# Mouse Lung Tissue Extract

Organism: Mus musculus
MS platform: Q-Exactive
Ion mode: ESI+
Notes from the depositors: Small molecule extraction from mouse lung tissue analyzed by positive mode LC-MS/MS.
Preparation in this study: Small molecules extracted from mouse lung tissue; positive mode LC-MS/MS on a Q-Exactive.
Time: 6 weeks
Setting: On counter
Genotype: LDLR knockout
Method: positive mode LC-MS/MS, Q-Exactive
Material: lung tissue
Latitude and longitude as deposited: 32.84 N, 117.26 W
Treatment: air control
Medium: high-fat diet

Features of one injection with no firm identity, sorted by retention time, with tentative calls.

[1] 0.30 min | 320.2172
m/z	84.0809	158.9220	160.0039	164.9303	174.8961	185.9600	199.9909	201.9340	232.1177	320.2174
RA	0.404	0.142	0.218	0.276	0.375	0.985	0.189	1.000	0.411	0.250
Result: By mass alone: 84.0809 C5H10N+. Commonly read as 84.0809 (lysine or pipecolate immonium), though other structures fit.

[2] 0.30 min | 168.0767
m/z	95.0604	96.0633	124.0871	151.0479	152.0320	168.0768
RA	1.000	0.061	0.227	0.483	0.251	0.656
annotation	C5H7N2+ (C2H3NO2 lost)	-	C6H10N3+ (CO2 lost)	-	-	C7H10N3O2+ (precursor)
Result: [M+H]+ of C7H9N3O2, probably Spinacine, O=C(O)C1Cc2[nH]cnc2CN1. Class: Carboxylic acids and derivatives.
Candidates for C7H9N3O2 [M+H]+, with the chance of each: Spinacine, O=C(O)C1Cc2[nH]cnc2CN1 (0.80) | not listed (0.20)

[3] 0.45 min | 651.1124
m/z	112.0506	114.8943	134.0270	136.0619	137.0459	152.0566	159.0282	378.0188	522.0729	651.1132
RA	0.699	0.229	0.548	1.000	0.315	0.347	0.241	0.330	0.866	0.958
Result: Mass differences fit C5H7NO3 to 522.0729.

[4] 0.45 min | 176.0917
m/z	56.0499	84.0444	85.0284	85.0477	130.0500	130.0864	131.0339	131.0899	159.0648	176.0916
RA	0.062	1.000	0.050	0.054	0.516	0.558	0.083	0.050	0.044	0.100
annotation	C3H6N+	C4H6NO+ (C3H8O3 lost)	C4H5O2+ (C3H9NO2 lost)	-	C5H8NO3+ (C2H6O lost)	C6H12NO2+ (CH2O2 lost)	C5H7O4+ (C2H7N lost)	-	C7H11O4+ (NH3 lost)	C7H14NO4+ (precursor)
Result: [M+H]+ of C7H13NO4, probably Poly(gamma-ethyl L-glutamate), CCOC(=O)CCC(N)C(=O)O. Class: Carboxylic acids and derivatives.
Candidates for C7H13NO4 [M+H]+, with the chance of each: Poly(gamma-ethyl L-glutamate), CCOC(=O)CCC(N)C(=O)O (0.77) | not listed (0.23)

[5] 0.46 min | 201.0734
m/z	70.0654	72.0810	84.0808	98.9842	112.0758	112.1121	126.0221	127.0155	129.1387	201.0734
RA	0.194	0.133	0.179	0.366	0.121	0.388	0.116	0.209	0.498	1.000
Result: By mass alone: 70.0654 C4H8N+. Commonly read as 70.0654 (proline immonium), though other structures fit.

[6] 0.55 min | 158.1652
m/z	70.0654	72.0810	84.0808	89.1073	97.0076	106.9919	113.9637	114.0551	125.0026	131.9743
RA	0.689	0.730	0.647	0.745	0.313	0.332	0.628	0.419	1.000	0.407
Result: Ion formula probably C8H20N3+. The call may need more than this one scan. Much of the strong signal is not assigned to this ion.

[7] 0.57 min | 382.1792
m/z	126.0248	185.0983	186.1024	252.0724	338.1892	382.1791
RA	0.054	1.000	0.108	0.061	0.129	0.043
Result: Reads as metal adduct ion.

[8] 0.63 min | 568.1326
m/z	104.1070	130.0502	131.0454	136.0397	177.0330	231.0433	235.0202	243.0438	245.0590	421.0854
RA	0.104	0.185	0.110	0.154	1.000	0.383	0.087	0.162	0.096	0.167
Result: By mass alone: 130.0502 C5H8NO3+, 104.1070 C5H14NO+.

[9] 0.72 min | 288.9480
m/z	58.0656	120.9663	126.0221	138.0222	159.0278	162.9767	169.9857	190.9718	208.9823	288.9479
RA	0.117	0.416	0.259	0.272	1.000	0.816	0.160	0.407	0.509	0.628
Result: Ion formula probably C9H7O5P2S+.

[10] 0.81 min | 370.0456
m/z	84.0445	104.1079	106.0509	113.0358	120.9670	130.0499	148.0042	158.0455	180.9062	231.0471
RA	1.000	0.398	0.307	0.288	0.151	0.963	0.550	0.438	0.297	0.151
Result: By mass alone: 130.0499 C5H8NO3+, 104.1079 C5H14NO+, 84.0445 C4H6NO+. Commonly read as 104.1079 (choline), 84.0445 (glutamate or glutamine fragment), though other structures fit.

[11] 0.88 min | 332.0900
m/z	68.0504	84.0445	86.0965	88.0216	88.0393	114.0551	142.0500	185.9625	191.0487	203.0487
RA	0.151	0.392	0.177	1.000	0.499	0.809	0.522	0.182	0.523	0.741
annotation	C4H6N+	C4H6NO+	C5H12N+	C3H6NS+	C3H6NO2+	C5H8NO2+	C6H8NO3+	-	C6H11N2O3S+	C7H11N2O3S+
Result: C12H18N3O6S+; most likely C12H17N3O6S as [M+H]+. No structure assigned. Class: Carboxylic acids and derivatives.

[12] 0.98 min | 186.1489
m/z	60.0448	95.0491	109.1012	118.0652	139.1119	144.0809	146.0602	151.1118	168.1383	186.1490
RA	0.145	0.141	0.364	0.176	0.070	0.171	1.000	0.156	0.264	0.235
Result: C10H20NO2+; most likely C10H19NO2 as [M+H]+. No structure assigned. Much of the strong signal is not assigned to this ion.

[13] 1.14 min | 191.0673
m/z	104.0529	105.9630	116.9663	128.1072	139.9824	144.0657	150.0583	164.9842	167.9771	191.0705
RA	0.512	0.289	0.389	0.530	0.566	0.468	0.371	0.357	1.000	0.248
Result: By mass alone: 144.0657 C6H10NO3+.

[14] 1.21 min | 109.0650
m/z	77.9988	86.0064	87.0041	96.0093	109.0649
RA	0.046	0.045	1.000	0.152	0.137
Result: Ion formula probably C7H9O+. May be an in-source fragment. Much of the strong signal is not assigned to this ion.

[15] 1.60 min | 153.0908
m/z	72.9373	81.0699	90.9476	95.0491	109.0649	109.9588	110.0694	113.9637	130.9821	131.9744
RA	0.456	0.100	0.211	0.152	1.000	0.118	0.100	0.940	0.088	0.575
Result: Ion formula probably C9H13O2+. The call may need more than this one scan. Much of the strong signal is not assigned to this ion.
